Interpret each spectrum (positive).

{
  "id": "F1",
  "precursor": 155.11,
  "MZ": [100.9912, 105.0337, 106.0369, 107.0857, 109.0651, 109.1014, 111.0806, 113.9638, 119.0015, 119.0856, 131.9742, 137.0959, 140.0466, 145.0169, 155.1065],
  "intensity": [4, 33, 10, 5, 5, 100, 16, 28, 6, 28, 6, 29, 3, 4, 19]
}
No confident match or formula. It comes off at 2.9 min.

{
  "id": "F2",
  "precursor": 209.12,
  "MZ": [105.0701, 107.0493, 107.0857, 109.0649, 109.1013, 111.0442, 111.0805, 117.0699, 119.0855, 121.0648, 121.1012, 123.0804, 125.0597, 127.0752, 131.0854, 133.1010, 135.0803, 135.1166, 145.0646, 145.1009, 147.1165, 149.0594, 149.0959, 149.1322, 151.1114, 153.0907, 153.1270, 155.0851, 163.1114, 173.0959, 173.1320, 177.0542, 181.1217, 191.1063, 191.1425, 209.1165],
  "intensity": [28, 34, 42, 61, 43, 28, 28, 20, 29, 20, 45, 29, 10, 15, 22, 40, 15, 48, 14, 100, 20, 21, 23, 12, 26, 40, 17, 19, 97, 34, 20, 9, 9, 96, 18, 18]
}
Small ions: 155.0851 C12H11+. It comes off at 2.9 min.

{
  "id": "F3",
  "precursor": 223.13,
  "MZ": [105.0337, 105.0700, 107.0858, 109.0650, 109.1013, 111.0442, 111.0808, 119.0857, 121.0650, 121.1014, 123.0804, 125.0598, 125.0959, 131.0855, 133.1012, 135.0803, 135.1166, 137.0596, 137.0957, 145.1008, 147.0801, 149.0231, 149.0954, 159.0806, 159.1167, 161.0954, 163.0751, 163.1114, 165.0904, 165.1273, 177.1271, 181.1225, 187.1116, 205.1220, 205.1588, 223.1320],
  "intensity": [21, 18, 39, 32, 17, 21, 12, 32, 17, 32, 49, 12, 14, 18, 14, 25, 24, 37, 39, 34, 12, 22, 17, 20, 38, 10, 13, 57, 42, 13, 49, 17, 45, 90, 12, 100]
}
Small ions: 125.0959 C8H13O+, 111.0808 C7H11O+, 109.1013 C8H13+. It comes off at 2.9 min.

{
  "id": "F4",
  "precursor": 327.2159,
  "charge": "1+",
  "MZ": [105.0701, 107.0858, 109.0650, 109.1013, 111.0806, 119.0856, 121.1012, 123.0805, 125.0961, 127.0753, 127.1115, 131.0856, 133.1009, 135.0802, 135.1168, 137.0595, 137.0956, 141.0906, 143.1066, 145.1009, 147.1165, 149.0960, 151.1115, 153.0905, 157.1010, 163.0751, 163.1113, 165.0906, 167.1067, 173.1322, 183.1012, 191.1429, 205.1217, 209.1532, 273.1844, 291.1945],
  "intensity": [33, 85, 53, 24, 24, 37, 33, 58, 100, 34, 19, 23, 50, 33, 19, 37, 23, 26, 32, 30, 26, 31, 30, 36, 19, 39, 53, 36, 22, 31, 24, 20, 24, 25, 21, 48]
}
Small ions: 133.1009 C10H13+, 125.0961 C8H13O+, 123.0805 C8H11O+, 109.0650 C7H9O+, 107.0858 C8H11+. It comes off at 2.9 min.

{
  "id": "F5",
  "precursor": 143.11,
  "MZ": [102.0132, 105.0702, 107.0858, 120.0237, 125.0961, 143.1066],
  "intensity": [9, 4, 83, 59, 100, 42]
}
Unknown. It comes off at 2.9 min.

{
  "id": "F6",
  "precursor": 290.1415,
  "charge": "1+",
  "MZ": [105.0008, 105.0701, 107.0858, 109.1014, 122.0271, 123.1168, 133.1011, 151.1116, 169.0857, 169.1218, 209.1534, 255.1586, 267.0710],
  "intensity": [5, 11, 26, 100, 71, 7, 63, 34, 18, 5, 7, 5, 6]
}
Small ions: 151.1116 C10H15O+, 133.1011 C10H13+, 109.1014 C8H13+, 107.0858 C8H11+, 105.0701 C8H9+. It comes off at 3.0 min.

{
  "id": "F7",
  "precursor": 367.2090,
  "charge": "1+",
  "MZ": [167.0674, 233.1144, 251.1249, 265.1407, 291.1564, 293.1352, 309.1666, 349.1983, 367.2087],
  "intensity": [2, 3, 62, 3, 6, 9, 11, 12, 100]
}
Unassigned. It comes off at 3.0 min.

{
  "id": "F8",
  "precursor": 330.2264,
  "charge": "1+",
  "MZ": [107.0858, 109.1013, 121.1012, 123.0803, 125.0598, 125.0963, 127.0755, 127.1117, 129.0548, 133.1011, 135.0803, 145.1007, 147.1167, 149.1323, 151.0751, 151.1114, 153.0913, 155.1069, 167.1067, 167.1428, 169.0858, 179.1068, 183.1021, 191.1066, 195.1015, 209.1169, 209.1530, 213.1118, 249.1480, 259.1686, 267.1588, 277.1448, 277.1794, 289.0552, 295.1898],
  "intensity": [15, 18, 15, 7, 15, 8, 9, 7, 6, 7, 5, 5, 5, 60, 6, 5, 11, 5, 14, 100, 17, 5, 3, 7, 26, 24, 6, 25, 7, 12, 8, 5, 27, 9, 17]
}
Small ions: 167.1428 C11H19O+, 149.1323 C11H17+, 125.0598 C7H9O2+, 109.1013 C8H13+, 107.0858 C8H11+. It comes off at 3.0 min.

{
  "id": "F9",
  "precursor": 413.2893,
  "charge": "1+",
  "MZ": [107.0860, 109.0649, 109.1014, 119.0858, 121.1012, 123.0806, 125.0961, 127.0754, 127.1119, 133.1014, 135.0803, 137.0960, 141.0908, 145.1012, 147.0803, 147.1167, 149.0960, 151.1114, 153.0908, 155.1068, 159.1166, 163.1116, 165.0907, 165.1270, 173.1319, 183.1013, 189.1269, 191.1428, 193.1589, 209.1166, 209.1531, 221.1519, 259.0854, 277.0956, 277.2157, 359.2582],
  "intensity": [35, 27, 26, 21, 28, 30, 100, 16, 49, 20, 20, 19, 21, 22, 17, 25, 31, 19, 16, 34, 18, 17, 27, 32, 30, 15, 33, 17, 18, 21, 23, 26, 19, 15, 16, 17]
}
Small ions: 155.1068 C9H15O2+, 149.0960 C10H13O+, 127.1119 C8H15O+, 125.0961 C8H13O+, 107.0860 C8H11+. It comes off at 3.1 min.

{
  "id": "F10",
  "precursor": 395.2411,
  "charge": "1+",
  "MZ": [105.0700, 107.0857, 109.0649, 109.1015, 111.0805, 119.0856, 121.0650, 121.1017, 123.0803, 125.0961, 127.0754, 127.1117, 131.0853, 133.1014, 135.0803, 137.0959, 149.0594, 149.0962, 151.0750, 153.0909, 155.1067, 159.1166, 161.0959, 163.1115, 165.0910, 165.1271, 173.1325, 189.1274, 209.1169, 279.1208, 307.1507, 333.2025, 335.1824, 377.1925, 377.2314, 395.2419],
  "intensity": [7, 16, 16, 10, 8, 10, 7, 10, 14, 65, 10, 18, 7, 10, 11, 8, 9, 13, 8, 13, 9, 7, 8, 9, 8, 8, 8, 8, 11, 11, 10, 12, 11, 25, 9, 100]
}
Small ions: 127.1117 C8H15O+, 125.0961 C8H13O+, 123.0803 C8H11O+, 109.0649 C7H9O+, 107.0857 C8H11+. It comes off at 3.1 min.

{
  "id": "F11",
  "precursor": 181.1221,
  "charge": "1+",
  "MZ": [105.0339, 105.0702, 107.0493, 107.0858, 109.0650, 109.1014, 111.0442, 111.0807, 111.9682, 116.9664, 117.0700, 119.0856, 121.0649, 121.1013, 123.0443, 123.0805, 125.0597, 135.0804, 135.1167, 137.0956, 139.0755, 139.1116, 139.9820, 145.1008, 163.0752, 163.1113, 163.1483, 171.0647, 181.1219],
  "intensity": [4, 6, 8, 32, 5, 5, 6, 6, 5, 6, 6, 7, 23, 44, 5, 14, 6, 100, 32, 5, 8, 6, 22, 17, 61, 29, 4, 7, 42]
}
Small ions: 135.1167 C10H15+, 135.0804 C9H11O+, 123.0805 C8H11O+, 121.0649 C8H9O+, 107.0858 C8H11+. It comes off at 3.1 min.

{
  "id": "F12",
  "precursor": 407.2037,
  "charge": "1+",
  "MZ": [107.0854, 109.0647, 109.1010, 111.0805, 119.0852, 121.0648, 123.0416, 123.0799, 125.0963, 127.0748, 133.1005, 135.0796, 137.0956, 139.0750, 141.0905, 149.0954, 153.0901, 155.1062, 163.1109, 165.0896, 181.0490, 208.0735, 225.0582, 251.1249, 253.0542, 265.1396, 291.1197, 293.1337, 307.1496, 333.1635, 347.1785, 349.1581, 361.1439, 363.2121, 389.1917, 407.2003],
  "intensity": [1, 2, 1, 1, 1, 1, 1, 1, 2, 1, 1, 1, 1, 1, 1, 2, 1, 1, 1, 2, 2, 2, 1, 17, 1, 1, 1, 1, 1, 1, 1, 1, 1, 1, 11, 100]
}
Small ions: 125.0963 C8H13O+, 119.0852 C9H11+, 109.1010 C8H13+, 109.0647 C7H9O+, 107.0854 C8H11+. It comes off at 3.1 min.

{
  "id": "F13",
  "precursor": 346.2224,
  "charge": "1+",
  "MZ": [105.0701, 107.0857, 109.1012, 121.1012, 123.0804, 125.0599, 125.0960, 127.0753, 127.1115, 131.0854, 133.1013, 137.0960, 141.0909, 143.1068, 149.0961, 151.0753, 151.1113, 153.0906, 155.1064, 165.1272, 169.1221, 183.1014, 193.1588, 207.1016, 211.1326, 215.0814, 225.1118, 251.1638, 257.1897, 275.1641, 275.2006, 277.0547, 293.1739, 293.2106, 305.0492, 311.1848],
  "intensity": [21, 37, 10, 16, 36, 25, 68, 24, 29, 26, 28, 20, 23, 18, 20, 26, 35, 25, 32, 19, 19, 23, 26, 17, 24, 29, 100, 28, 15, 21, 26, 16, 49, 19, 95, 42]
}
Small ions: 155.1064 C9H15O2+, 127.1115 C8H15O+, 125.0960 C8H13O+, 123.0804 C8H11O+, 107.0857 C8H11+. It comes off at 3.1 min.

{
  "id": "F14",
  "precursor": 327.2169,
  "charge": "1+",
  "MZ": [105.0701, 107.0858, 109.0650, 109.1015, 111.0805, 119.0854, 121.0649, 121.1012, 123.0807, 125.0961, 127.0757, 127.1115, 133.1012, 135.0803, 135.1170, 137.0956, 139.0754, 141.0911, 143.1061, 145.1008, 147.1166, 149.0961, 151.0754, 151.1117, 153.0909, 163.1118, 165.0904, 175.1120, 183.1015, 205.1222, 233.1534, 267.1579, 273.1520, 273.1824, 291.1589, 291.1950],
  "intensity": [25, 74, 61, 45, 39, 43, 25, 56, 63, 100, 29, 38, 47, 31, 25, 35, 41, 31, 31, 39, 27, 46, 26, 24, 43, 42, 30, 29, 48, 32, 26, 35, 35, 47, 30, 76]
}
Small ions: 133.1012 C10H13+, 125.0961 C8H13O+, 123.0807 C8H11O+, 109.0650 C7H9O+, 107.0858 C8H11+. It comes off at 3.1 min.

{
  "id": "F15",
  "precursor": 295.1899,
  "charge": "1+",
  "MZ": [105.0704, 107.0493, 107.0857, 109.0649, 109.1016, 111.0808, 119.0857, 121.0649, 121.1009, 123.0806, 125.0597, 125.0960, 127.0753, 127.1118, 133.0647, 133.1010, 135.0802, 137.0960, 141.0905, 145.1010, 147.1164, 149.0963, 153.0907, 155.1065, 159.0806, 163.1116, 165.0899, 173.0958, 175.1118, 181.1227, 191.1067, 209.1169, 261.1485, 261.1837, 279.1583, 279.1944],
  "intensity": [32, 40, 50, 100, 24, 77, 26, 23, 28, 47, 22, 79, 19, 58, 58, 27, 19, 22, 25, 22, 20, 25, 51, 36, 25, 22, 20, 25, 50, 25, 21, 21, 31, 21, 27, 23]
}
Small ions: 127.1118 C8H15O+, 125.0960 C8H13O+, 111.0808 C7H11O+, 109.0649 C7H9O+, 107.0857 C8H11+. It comes off at 3.2 min.

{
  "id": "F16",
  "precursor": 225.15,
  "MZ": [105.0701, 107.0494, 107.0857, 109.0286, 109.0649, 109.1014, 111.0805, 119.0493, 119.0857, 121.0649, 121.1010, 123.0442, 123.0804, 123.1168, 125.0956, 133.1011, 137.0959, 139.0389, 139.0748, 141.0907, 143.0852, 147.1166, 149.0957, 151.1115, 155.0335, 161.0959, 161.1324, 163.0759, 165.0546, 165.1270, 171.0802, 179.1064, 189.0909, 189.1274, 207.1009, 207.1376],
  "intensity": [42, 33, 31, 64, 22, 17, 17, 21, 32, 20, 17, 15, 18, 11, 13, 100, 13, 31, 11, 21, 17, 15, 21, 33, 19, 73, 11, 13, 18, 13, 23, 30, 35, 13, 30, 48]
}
Small ions: 151.1115 C10H15O+, 133.1011 C10H13+, 109.0286 C6H5O2+, 107.0494 C7H7O+, 105.0701 C8H9+. It comes off at 3.2 min.

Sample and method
The study covers: Homo sapiens, Felis catus
Mass spectrometer: qExactive
Preparation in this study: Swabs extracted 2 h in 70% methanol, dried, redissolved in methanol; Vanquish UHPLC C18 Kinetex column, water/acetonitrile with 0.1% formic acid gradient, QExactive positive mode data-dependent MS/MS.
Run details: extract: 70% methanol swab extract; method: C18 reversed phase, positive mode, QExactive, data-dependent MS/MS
Study: Fermentation Festival Samples GNPS
